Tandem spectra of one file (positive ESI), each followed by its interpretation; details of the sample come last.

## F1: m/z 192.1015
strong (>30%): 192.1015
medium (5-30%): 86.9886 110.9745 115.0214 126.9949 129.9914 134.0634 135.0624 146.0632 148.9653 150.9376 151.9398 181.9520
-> Ion formula probably C11H14NO2+. This scan alone may not settle the call. Retention time: 2.1 min.

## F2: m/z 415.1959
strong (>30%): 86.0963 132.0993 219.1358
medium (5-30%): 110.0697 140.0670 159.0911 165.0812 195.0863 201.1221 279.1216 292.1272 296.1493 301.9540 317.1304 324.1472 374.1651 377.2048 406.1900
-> Low-mass fragments fit 159.0911 C10H11N2+, 86.0963 C5H12N+. No formula scored well. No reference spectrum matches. Retention time: 2.1 min.

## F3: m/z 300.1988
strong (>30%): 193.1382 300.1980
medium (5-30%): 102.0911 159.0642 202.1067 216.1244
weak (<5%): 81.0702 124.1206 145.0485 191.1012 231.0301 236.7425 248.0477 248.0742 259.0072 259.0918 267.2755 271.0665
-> Low-mass fragments fit 102.0911 C5H12NO+, 81.0702 C6H9+. No formula scored well. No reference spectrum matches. Retention time: 2.1 min.

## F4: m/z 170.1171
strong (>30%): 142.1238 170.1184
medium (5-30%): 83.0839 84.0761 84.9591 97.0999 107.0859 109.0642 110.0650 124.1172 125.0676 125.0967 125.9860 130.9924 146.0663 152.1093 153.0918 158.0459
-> Ion formula probably C9H16NO2+. Retention time: 2.1 min.

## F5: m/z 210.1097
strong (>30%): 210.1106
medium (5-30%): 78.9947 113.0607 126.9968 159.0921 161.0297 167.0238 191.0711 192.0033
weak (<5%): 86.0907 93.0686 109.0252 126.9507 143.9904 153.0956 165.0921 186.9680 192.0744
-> Ion formula probably C9H17NNaO3+. This scan alone may not settle the call. Retention time: 2.2 min.

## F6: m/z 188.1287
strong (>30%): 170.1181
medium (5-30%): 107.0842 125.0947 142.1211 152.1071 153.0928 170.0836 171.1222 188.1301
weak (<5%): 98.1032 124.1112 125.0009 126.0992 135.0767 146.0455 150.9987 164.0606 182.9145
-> Ion formula probably C9H18NO3+. This scan alone may not settle the call. Retention time: 2.2 min.

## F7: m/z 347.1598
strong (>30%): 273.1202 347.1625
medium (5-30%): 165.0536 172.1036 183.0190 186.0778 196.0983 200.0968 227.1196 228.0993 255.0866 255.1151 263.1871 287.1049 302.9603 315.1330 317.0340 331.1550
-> Neutral losses: CH4O to 315.1330. No formula scored well. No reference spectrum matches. Retention time: 2.2 min.

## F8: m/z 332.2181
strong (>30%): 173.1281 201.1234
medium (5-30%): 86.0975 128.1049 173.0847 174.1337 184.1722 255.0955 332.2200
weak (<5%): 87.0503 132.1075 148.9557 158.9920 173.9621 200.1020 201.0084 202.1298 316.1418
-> Ion C15H30N3O5+, likely [M+H]+ of C15H29N3O5; structure open. This scan alone may not settle the call. (p = 0.75). Retention time: 2.3 min.
Peaks: m/z 332.2200 precursor; m/z 201.1234 C9H17N2O3+; m/z 200.1020 C8H14N3O3+; m/z 173.1281 C8H17N2O2+
Structure candidates for C15H29N3O5 [M+H]+, most likely first: Ser-Leu-Leu, CC(C)CC(NC(=O)C(CC(C)C)NC(=O)C(N)CO)C(=O)O: 12%; Ser-Ile-Ile, CCC(C)C(NC(=O)C(NC(=O)C(N)CO)C(C)CC)C(=O)O: 8%; Ser-Leu-Ile, CCC(C)C(NC(=O)C(CC(C)C)NC(=O)C(N)CO)C(=O)O: 8%; Ser-Ile-Leu, CCC(C)C(NC(=O)C(N)CO)C(=O)NC(CC(C)C)C(=O)O: 6%; Thr-Val-Leu, CC(C)CC(NC(=O)C(NC(=O)C(N)C(C)O)C(C)C)C(=O)O: 3%; not listed: 63%

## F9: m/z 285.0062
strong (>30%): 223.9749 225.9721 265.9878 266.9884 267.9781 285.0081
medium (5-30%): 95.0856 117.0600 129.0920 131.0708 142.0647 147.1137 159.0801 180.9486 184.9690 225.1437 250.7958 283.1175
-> Reads as inorganic or metal-containing ion. This scan alone may not settle the call. (p = 0.64). Retention time: 2.3 min.

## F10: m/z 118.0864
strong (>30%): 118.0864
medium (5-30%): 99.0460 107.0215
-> Ion formula probably C5H12NO2+. This scan alone may not settle the call. Retention time: 2.3 min.

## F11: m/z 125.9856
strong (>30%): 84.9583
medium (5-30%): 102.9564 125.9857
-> Likely calcium adduct ion: CaC3H4NO2+. This scan alone may not settle the call. (p = 0.83). Retention time: 2.3 min.

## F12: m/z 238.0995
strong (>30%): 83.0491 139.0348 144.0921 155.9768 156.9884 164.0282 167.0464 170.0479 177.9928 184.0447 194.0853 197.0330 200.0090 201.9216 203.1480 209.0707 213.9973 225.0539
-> Low-mass fragments fit 83.0491 C5H7O+. No formula scored well. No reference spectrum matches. Retention time: 2.3 min.

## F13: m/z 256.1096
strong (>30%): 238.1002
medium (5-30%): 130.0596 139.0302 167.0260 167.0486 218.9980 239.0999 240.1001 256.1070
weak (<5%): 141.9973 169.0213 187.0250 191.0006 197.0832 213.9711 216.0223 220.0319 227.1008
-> Ion formula C13H19ClNO2+; adduct and structure open. This scan alone may not settle the call. Retention time: 2.4 min.

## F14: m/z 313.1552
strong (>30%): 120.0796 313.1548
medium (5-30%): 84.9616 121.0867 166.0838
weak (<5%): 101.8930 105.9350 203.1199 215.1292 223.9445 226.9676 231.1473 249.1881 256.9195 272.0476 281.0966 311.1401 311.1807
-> Tentatively Phe-Phe, NC(Cc1ccccc1)C(=O)NC(Cc1ccccc1)C(=O)O or a related isomer (C18H20N2O3, [M+H]+). (p = 0.56). Retention time: 2.4 min.
Peaks: m/z 313.1548 precursor; m/z 120.0796 C8H10N+
Structure candidates for C18H20N2O3 [M+H]+, most likely first: Phe-Phe, NC(Cc1ccccc1)C(=O)NC(Cc1ccccc1)C(=O)O: 56%; not listed: 44%

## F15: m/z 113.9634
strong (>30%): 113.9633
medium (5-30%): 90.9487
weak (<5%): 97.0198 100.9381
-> Reads as inorganic or metal-containing ion. This scan alone may not settle the call. (p = 0.76). Retention time: 2.5 min.

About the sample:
Species: Homo sapiens
Instrument: maXis 4G
Preparation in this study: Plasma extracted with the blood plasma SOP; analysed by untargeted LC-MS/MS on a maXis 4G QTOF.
Material: blood plasma
Clinical group: liver cirrhosis
Study: Nobel twin study blood plasma
Accession: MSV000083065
